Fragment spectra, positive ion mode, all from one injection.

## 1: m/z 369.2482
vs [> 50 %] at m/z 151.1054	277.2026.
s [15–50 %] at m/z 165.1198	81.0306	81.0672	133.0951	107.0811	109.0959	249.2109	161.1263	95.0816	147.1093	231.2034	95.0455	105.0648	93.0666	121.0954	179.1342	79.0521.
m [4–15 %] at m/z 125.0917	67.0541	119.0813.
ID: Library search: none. No confident formula. Small ions: 105.0648 C3H9N2O2+. tR 385 s.

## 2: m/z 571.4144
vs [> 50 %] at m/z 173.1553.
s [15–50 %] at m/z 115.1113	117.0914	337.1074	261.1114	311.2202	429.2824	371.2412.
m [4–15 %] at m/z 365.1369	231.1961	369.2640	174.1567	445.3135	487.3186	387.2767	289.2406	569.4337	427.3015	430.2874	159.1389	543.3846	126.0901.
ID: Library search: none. Formula candidates: C32H60O6P+ 0.18. tR 573 s.

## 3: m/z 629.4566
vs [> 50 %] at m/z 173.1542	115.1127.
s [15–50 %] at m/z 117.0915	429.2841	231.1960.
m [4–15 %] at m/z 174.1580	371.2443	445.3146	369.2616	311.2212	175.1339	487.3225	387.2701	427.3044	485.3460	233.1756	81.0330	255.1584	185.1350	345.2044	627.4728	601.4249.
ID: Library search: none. Formula candidates: C42H61O4+ 0.32. tR 598 s.

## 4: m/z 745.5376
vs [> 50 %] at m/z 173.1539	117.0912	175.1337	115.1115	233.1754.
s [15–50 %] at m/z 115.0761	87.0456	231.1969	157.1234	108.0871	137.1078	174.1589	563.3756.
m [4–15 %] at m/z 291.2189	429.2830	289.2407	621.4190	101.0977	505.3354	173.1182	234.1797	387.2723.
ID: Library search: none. No confident formula. Small ions: 87.0456 C4H7O2+. tR 651 s.

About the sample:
Organism: Homo sapiens
Acquired on: maXis
Preparation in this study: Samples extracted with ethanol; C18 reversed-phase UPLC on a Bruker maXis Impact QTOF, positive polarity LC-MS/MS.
Clinical group: healthy late preterm infant
Method: C18 RP-UPLC maXis Impact positive mode
Material: oral cavity swab
MassIVE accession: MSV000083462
